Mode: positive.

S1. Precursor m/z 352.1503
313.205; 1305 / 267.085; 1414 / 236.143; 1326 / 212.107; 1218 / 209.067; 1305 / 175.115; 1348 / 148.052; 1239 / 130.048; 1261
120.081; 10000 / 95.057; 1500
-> Ion formula probably C16H22N3O6+. Estimated probability 0.54. tR 2.6 min.
Peaks: 267.085 = C13H15O6+ loss of C3H7N3; 212.107 = C14H14NO+; 209.067 = C10H11NO4+•; 120.081 = C8H10N+

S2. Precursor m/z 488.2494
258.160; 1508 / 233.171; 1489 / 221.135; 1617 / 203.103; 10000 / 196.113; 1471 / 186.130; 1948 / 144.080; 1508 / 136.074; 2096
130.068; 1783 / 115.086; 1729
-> Fragments with one fitting formula: 115.086 C5H11N2O+. tR 3.2 min.

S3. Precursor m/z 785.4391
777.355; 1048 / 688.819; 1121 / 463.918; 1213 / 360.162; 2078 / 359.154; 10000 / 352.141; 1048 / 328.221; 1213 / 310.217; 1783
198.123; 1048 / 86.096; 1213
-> Likely formula C35H60N8O12 ([M+H]+, ion C35H61N8O12+). A better scan would help confirm this. Estimated probability 0.91. tR 3.4 min.
Peaks: 198.123 = C9H16N3O2+; 86.096 = C5H12N+

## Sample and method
Species: Pseudomonas aeruginosa
Instrument: maXis
This injection: strain: PACF08; treatment: no bicarbonate (control)
Project: Bicarbonate and Pseudomonas 3D
Tags: 3D Microbial culture
